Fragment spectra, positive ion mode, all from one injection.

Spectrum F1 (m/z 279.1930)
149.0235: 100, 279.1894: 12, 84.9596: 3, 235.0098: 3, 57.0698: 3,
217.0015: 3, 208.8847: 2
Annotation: Composition C15H28NaO3+; not identified further. This ion alone may not settle the call. The spectrum may be mixed. Observed at 14.5 min. Energy setting: 32.

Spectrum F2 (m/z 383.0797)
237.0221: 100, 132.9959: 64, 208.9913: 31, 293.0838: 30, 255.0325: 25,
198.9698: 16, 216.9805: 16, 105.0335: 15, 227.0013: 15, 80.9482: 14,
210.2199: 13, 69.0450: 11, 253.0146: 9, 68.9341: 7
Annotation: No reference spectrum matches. Tentative formulas, best first: C17H19O8S+ (72% of fragment height). If C17H19O8S+: assigned ions: 293.0838 C15H17O4S+, 255.0325 C11H11O5S+, 237.0221 C11H9O4S+, 227.0013 C9H7O5S+, 216.9805 C7H5O6S+, 208.9913 C9H5O4S+, 132.9959 C4H5O3S+, 105.0335 C7H5O+. Losses from the precursor: C6H10O4 to 237.0221. Observed at 14.4 min. Energy setting: 32.

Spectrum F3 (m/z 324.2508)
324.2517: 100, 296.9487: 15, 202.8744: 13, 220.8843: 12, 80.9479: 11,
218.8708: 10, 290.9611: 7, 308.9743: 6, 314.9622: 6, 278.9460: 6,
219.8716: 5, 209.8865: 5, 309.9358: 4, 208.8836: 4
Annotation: Composition C17H35NNaO3+; not identified further. This ion alone may not settle the call. The spectrum may be mixed. Observed at 14.4 min. Energy setting: 32.

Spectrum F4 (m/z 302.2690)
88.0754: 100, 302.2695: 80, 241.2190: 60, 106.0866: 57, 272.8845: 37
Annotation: Ion formula probably C17H36NO3+. The spectrum may be mixed. Observed at 14.4 min. Energy setting: 32.
Chance of each structure for C17H35NO3 [M+H]+: 2-(2-hydroxyethylamino)ethyl tridecanoate, CCCCCCCCCCCCC(=O)OCCNCCO, p=7%; N,N-bis(2-hydroxyethyl)tridecanamide, CCCCCCCCCCCCC(=O)N(CCO)CCO, p=4%; something else, p=89%
Peaks: 88.0754 = C4H10NO+; 106.0866 = C4H12NO2+; 302.2695 = precursor

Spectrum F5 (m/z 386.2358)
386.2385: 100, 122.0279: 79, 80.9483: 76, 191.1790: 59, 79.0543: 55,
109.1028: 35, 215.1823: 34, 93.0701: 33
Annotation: Composition C20H36NO4S+; not identified further. This scan alone may not settle the call. Observed at 14.4 min. Energy setting: 32.
Peaks: 79.0543 = C6H7+; 93.0701 = C7H9+; 122.0279 = C3H8NO2S+; 191.1790 = C14H23+; 215.1823 = C13H27S+; 386.2385 = precursor

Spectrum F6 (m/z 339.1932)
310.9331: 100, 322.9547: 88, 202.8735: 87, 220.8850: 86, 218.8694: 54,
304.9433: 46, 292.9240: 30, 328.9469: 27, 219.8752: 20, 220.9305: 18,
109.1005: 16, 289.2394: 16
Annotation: Composition C20H28NaO3+; not identified further. This ion alone may not settle the call. The spectrum may be mixed. Observed at 14.5 min. Energy setting: 32.

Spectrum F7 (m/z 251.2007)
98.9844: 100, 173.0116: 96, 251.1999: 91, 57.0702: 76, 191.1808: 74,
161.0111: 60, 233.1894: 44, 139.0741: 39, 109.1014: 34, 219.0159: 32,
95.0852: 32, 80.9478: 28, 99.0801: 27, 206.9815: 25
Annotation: Composition C16H27O2+; not identified further. This ion alone may not settle the call. The spectrum may be mixed. Observed at 14.4 min. Energy setting: 32.

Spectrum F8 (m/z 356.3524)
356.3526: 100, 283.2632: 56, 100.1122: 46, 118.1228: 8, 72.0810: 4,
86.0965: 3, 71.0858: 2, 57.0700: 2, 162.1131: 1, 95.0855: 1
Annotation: Likely 2-(diethylamino)ethyl hexadecanoate, CCCCCCCCCCCCCCCC(=O)OCCN(CC)CC or a close isomer (C22H45NO2, [M+H]+). Class: Fatty Acyls. Observed at 14.5 min. Energy setting: 32.
Chance of each structure for C22H45NO2 [M+H]+: 2-(diethylamino)ethyl hexadecanoate, CCCCCCCCCCCCCCCC(=O)OCCN(CC)CC, p=74%; something else, p=26%
Peaks: 72.0810 = C4H10N+; 86.0965 = C5H12N+; 100.1122 = C6H14N+; 118.1228 = C6H16NO+; 283.2632 = C18H35O2+ (C4H11N lost); 356.3526 = precursor

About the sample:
Sample origin: Homo sapiens
Instrument: Thermo Q Exactive HF-X Orbitrap
Preparation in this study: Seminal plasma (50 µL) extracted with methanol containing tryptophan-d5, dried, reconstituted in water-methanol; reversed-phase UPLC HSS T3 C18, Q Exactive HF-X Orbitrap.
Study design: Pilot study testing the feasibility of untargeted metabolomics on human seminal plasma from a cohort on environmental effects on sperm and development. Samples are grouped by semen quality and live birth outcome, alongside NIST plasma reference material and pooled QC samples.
Clinical group: normal semen quality
Material: seminal plasma
Birth outcome: Not-live birth
This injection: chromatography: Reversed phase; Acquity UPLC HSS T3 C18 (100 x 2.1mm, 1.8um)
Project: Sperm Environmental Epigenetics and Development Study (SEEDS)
